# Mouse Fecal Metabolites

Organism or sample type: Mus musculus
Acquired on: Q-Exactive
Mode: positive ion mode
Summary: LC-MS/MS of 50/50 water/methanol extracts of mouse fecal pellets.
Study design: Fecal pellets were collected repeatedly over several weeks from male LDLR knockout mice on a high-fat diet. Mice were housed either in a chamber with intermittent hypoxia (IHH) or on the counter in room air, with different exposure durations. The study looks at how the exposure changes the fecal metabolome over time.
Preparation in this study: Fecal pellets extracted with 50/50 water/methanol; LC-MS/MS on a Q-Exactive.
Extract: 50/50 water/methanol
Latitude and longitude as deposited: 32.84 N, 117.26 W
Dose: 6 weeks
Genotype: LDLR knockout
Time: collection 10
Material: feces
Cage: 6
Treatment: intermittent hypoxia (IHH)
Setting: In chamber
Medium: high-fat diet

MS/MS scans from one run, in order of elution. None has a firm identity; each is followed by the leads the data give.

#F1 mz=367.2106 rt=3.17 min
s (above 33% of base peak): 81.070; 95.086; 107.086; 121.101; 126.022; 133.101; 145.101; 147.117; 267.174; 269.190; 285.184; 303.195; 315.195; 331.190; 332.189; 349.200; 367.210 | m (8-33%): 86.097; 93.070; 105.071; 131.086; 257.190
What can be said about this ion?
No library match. Formula: undetermined. Neutral losses: H2O to 349.200, 2 H2O to 331.190, CH2O2 + H2O to 303.195. Fragments with one fitting formula: 147.117 C11H15+, 145.101 C11H13+, 133.101 C10H13+, 131.086 C10H11+, 121.101 C9H13+, 107.086 C8H11+, 105.071 C8H9+, 95.086 C7H11+, 93.070 C7H9+, 86.097 C5H12N+, 81.070 C6H9+. Often a marker: 86.097 (leucine or isoleucine immonium); isomers are possible.

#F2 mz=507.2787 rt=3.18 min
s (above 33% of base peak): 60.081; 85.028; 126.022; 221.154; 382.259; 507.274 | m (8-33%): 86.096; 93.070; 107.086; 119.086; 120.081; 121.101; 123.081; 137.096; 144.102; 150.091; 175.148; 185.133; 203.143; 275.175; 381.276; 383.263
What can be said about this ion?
Ion C23H43N2O8S+, likely [M+H]+ of C23H42N2O8S; structure open. (p = 0.77).
Candidates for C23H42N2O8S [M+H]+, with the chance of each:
- C[N+](C)(C)CC(CC(=O)[O-])OC(=O)CCCCCCCC=CCCCC(=O)NCCS(=O)(=O)O (in silico): 0.11
- none of these: 0.89
Annotated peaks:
- 60.081 C3H10N+
- 85.028 C4H5O2+
- 86.096 C5H12N+
- 93.070 C7H9+
- 107.086 C8H11+
- 119.086 C9H11+
- 120.081 C8H10N+
- 121.101 C9H13+
- 123.081 C8H11O+
- 126.022 C2H8NO3S+
- 137.096 C9H13O+
- 144.102 C7H14NO2+
- 150.091 C9H12NO+
- 175.148 C13H19+
- 185.133 C14H17+
- 203.143 C14H19O+
- 221.154 C14H21O2+
- 275.175 C16H23N2O2+
- 382.259 C21H36NO5+
- 507.274 C23H43N2O8S+ precursor

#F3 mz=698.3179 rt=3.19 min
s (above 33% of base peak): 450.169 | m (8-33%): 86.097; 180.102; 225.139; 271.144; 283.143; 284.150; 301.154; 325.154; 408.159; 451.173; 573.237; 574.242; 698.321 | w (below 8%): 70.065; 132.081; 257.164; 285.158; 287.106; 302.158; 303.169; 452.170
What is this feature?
Ion C35H48N5O8S+, likely [M+H]+ of C35H47N5O8S; structure open. Class: Tetrapyrroles and derivatives. (p = 0.85).
Annotated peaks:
- 70.065 C4H8N+
- 86.097 C5H12N+
- 132.081 C9H10N+
- 180.102 C10H14NO2+
- 257.164 C16H21N2O+
- 452.170 C25H26NO7+
- 573.237 C28H37N4O7S+
- 574.242 C33H36NO8+
- 698.321 C35H48N5O8S+ precursor

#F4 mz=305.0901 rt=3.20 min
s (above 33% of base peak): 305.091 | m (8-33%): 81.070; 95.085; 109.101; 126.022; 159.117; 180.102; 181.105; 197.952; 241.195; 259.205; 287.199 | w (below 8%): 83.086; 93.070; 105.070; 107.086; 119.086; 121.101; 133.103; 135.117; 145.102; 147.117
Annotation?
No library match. Candidate ion formulas, none certain: C11H18N2O6P+ (score 0.33, explains 69%). Fragments with one fitting formula: 121.101 C9H13+, 119.086 C9H11+, 109.101 C8H13+, 107.086 C8H11+, 105.070 C8H9+, 95.085 C7H11+, 93.070 C7H9+, 83.086 C6H11+, 81.070 C6H9+.

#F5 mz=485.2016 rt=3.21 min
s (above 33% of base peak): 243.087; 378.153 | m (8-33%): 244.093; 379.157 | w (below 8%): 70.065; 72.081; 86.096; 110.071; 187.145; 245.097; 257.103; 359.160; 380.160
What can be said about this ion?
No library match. Formula: undetermined. Fragments with one fitting formula: 86.096 C5H12N+, 70.065 C4H8N+.

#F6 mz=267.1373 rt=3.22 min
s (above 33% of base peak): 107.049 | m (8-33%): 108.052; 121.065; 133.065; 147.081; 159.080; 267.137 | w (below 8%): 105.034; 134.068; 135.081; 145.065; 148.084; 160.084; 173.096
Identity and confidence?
Ion C18H19O2+, likely [M+H]+ of C18H18O2; structure open. (p = 0.79).
Candidates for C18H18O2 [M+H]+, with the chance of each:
- 4b,5,6,10b,11,12-hexahydrochrysene-2,8-diol, Oc1ccc2c(c1)CCC1c3ccc(O)cc3CCC21: 0.08
- Oc1ccc2c(c1)CCC1(C2)Cc2ccc(O)cc2C1: 0.05
- Oc1ccc2c(c1)CC1(CC2)Cc2ccc(O)cc2C1: 0.04
- none of these: 0.83
Annotated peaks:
- 105.034 C7H5O+
- 107.049 C7H7O+
- 121.065 C8H9O+
- 133.065 C9H9O+
- 147.081 C10H11O+
- 159.080 C11H11O+
- 173.096 C12H13O+
- 267.137 C18H19O2+ precursor

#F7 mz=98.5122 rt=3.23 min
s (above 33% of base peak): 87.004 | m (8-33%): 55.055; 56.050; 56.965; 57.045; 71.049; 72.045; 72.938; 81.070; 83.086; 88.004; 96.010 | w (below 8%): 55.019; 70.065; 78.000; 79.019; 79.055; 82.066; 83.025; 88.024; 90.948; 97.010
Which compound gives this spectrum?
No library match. Formula: undetermined.

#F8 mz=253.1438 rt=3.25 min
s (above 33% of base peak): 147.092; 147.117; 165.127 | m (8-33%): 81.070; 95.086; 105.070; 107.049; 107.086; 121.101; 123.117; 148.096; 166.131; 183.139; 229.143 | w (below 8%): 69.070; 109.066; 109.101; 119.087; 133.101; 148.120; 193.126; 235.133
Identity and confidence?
Composition C14H21O4+; not identified further. (p = 0.99).
Annotated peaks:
- 69.070 C5H9+
- 81.070 C6H9+
- 95.086 C7H11+
- 105.070 C8H9+
- 107.049 C7H7O+
- 107.086 C8H11+
- 109.101 C8H13+
- 121.101 C9H13+
- 123.117 C9H15+
- 133.101 C10H13+
- 147.117 C11H15+
- 165.127 C11H17O+
- 183.139 C11H19O2+
- 235.133 C14H19O3+

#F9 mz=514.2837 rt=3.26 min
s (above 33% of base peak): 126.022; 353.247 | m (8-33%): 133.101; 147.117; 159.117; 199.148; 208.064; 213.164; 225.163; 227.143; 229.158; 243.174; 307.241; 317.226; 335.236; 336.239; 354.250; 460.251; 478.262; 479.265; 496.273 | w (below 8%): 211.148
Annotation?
[M+H]+ of C26H43NO7S; best candidate, uncertain: 7-oxo-taurodeoxycholate, CC(CCC(=O)NCCS(=O)(=O)O)C1CCC2C3C(=O)CC4CC(O)CCC4(C)C3CC(O)C12C. Class: Steroids and steroid derivatives. (p = 0.51).
Candidates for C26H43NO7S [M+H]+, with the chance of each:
- 7-oxo-taurodeoxycholate, CC(CCC(=O)NCCS(=O)(=O)O)C1CCC2C3C(=O)CC4CC(O)CCC4(C)C3CC(O)C12C: 0.51
- none of these: 0.49
Annotated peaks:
- 126.022 C2H8NO3S+
- 133.101 C10H13+
- 147.117 C11H15+
- 159.117 C12H15+
- 199.148 C15H19+
- 208.064 C7H14NO4S+
- 211.148 C16H19+
- 213.164 C16H21+
- 225.163 C17H21+
- 227.143 C16H19O+
- 229.158 C16H21O+
- 243.174 C17H23O+
- 307.241 C23H31+
- 317.226 C24H29+
- 335.236 C24H31O+
- 353.247 C24H33O2+
- 460.251 C26H38NO4S+
- 478.262 C26H40NO5S+
- 496.273 C26H42NO6S+

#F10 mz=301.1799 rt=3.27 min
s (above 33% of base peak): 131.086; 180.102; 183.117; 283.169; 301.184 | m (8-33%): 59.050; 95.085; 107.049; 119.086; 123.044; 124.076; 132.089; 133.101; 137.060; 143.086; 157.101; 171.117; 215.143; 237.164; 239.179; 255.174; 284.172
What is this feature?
Composition C19H25O3+; not identified further. (p = 0.97).
Annotated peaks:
- 59.050 C3H7O+
- 95.085 C7H11+
- 107.049 C7H7O+
- 119.086 C9H11+
- 123.044 C7H7O2+
- 131.086 C10H11+
- 133.101 C10H13+
- 137.060 C8H9O2+
- 143.086 C11H11+
- 157.101 C12H13+
- 171.117 C13H15+
- 183.117 C14H15+
- 215.143 C15H19O+
- 237.164 C18H21+
- 239.179 C18H23+
- 255.174 C18H23O+
- 283.169 C19H23O2+

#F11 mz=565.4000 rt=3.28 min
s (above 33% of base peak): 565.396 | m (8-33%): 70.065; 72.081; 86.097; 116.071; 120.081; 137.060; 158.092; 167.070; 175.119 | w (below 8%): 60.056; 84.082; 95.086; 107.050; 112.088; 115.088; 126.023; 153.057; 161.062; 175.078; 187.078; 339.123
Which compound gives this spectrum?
Tentatively Arg-CA, CC(CCC(=O)NC(CCCNC(=N)N)C(=O)O)C1CCC2C3C(O)CC4CC(O)CCC4(C)C3CC(O)C12C or a related isomer (C30H52N4O6, [M+H]+). Class: Steroids and steroid derivatives. (p = 0.60).
Annotated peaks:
- 70.065 C4H8N+
- 72.081 C4H10N+
- 84.082 C5H10N+
- 86.097 C5H12N+
- 95.086 C7H11+
- 107.050 C7H7O+
- 112.088 C5H10N3+
- 116.071 C5H10NO2+
- 120.081 C8H10N+
- 137.060 C8H9O2+
- 153.057 C11H7N+•
- 158.092 C6H12N3O2+
- 167.070 C9H11O3+
- 175.119 C6H15N4O2+
- 565.396 C30H53N4O6+ precursor

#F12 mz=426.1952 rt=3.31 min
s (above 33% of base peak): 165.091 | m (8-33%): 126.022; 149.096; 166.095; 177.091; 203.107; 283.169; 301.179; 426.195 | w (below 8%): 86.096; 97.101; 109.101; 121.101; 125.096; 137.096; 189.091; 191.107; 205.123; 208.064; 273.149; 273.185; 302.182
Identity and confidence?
Ion C21H32NO6S+, likely [M+H]+ of C21H31NO6S; structure open. (p = 0.83).
Annotated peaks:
- 86.096 C5H12N+
- 97.101 C7H13+
- 109.101 C8H13+
- 125.096 C8H13O+
- 126.022 C2H8NO3S+
- 149.096 C10H13O+
- 165.091 C10H13O2+
- 177.091 C11H13O2+
- 189.091 C12H13O2+
- 203.107 C13H15O2+
- 205.123 C13H17O2+
- 208.064 C7H14NO4S+
- 273.149 C17H21O3+
- 273.185 C18H25O2+
- 283.169 C19H23O2+
- 301.179 C19H25O3+
- 426.195 C21H32NO6S+ precursor

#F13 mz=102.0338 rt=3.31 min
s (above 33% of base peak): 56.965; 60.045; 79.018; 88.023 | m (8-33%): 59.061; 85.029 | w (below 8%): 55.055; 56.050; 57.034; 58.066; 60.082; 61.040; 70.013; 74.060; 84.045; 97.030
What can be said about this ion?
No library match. Formula: undetermined.

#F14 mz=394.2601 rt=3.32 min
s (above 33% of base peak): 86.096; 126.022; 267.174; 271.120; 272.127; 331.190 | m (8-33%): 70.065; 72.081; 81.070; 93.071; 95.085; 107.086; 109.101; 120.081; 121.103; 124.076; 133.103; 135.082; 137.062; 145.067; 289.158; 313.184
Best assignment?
Tentative composition C22H36NO5+. This scan alone may not settle the call.

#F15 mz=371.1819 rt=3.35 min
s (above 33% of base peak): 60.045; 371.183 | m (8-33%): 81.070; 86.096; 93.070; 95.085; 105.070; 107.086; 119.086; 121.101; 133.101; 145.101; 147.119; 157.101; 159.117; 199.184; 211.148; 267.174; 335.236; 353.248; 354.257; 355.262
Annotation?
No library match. Formula: undetermined. Fragments with one fitting formula: 159.117 C12H15+, 157.101 C12H13+, 145.101 C11H13+, 133.101 C10H13+, 121.101 C9H13+, 119.086 C9H11+, 107.086 C8H11+, 105.070 C8H9+, 95.085 C7H11+, 93.070 C7H9+, 86.096 C5H12N+, 81.070 C6H9+, 60.045 C2H6NO+. Often a marker: 86.096 (leucine or isoleucine immonium); isomers are possible.

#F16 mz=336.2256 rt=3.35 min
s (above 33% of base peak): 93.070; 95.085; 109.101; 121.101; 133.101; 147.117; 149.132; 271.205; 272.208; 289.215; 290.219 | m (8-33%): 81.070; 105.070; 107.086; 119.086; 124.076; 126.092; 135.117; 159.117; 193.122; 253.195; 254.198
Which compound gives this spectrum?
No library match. Formula: undetermined. Neutral losses: CH2O2 to 290.219, CH2O2 + H2O to 272.208. Fragments with one fitting formula: 149.132 C11H17+, 135.117 C10H15+, 133.101 C10H13+, 121.101 C9H13+, 119.086 C9H11+, 109.101 C8H13+, 107.086 C8H11+, 105.070 C8H9+, 95.085 C7H11+, 93.070 C7H9+, 81.070 C6H9+.

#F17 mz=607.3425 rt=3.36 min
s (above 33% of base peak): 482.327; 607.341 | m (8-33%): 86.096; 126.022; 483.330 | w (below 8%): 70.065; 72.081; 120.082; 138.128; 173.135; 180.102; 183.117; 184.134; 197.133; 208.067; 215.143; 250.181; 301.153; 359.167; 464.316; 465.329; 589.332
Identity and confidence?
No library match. Candidate ion formulas, none certain: C32H51N2O7S+ (score 0.15, explains 97%). Neutral losses: H2O to 589.332. Fragments with one fitting formula: 138.128 C9H16N+, 86.096 C5H12N+, 72.081 C4H10N+, 70.065 C4H8N+. Often a marker: 86.096 (leucine or isoleucine immonium); isomers are possible.

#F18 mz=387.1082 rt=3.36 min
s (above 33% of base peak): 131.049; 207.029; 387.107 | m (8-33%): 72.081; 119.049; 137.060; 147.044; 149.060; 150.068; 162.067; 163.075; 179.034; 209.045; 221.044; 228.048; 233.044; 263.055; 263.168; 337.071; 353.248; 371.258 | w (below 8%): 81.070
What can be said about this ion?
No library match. Formula: undetermined. Fragments with one fitting formula: 81.070 C6H9+, 72.081 C4H10N+.

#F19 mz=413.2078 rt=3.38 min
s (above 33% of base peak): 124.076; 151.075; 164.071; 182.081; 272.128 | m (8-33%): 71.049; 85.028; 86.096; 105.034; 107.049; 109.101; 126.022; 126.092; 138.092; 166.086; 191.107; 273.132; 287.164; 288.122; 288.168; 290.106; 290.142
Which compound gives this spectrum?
Tentative composition C23H29N2O5+. The call may need more than this one scan. (p = 0.57).
Candidates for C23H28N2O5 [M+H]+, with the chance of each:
- Reserpiline, COC(=O)C1=COC(C)C2CN3CCc4c([nH]c5cc(OC)c(OC)cc45)C3CC12: 0.32
- none of these: 0.68
Annotated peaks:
- 71.049 C4H7O+
- 85.028 C4H5O2+
- 86.096 C5H12N+
- 105.034 C7H5O+
- 107.049 C7H7O+
- 109.101 C8H13+
- 124.076 C7H10NO+
- 126.092 C7H12NO+
- 138.092 C8H12NO+
- 151.075 C9H11O2+
- 164.071 C9H10NO2+
- 166.086 C9H12NO2+
- 182.081 C9H12NO3+
- 191.107 C12H15O2+
- 272.128 C16H18NO3+
- 287.164 C18H23O3+
- 288.122 C16H18NO4+
- 290.142 C19H18N2O+•

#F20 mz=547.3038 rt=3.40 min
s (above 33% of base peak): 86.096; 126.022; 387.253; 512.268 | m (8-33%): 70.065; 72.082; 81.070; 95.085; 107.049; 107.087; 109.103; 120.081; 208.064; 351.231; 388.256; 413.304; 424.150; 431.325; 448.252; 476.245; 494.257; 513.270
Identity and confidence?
Tentative composition C26H47N2O8S+. This ion alone may not settle the call. (p = 0.84).
Annotated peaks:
- 70.065 C4H8N+
- 72.082 C4H10N+
- 81.070 C6H9+
- 86.096 C5H12N+
- 95.085 C7H11+
- 107.049 C7H7O+
- 107.087 C8H11+
- 120.081 C8H10N+
- 126.022 C2H8NO3S+
- 208.064 C7H14NO4S+
- 387.253 C24H35O4+
- 448.252 C25H38NO4S+
- 476.245 C26H38NO5S+
- 494.257 C26H40NO6S+
- 512.268 C26H42NO7S+

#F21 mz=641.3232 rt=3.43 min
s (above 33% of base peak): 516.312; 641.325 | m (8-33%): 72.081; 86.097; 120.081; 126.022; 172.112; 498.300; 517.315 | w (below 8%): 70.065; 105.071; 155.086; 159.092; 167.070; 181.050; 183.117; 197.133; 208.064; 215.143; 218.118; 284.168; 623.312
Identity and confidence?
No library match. Formula: undetermined. Neutral losses: H2O to 623.312. Fragments with one fitting formula: 172.112 C12H14N+, 159.092 C10H11N2+, 155.086 C12H11+, 120.081 C8H10N+, 105.071 C8H9+, 86.097 C5H12N+, 72.081 C4H10N+, 70.065 C4H8N+. Often a marker: 120.081 (phenylalanine immonium), 86.097 (leucine or isoleucine immonium); isomers are possible.

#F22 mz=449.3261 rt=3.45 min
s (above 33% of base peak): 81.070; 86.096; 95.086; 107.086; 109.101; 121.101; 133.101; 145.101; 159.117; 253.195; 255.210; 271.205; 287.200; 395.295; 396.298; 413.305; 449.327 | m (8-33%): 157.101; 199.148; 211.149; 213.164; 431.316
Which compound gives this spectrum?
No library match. Formula: undetermined. Neutral losses: H2O to 431.316, 2 H2O to 413.305, 3 H2O to 395.295. Fragments with one fitting formula: 159.117 C12H15+, 157.101 C12H13+, 145.101 C11H13+, 133.101 C10H13+, 121.101 C9H13+, 109.101 C8H13+, 107.086 C8H11+, 95.086 C7H11+, 86.096 C5H12N+, 81.070 C6H9+. Often a marker: 86.096 (leucine or isoleucine immonium); isomers are possible.
